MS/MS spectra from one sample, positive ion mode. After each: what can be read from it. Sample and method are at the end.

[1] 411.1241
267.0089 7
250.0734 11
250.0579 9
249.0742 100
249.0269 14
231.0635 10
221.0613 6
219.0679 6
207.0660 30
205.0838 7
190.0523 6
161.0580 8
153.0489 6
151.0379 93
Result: Mass differences fit C6H10O5 to 249.0742, C6H12O6 to 231.0635. Retention time: 3.2 min.

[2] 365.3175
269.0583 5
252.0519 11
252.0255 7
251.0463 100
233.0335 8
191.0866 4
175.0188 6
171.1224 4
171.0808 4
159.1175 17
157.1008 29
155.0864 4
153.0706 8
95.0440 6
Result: Tentative composition C27H41+. This scan alone may not settle the call. Some main peaks are unassigned, so the spectrum may be mixed. Retention time: 7.0 min.

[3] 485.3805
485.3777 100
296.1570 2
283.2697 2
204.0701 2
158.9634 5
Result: Tentative composition C28H53O6+. This ion alone may not settle the call. Retention time: 7.9 min.

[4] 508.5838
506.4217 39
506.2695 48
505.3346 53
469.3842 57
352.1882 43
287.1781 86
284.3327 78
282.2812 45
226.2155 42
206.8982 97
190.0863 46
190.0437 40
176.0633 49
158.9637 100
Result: Tentative composition C35H74N+. This scan alone may not settle the call. Retention time: 9.3 min.

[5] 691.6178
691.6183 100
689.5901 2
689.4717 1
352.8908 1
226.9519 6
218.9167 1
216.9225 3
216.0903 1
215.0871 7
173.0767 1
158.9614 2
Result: Likely inorganic or metal-containing ion. Confidence 0.80. Retention time: 10.6 min.

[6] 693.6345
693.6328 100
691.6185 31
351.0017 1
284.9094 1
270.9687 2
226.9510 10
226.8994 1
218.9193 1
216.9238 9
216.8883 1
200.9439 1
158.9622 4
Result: Likely inorganic or metal-containing ion. Confidence 0.80. Retention time: 12.1 min.

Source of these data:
Source given for the study: animalia
Acquired on: maXis
Preparation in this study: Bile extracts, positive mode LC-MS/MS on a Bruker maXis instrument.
Material: bile
Method: positive mode LC-MS/MS, maXis
Project: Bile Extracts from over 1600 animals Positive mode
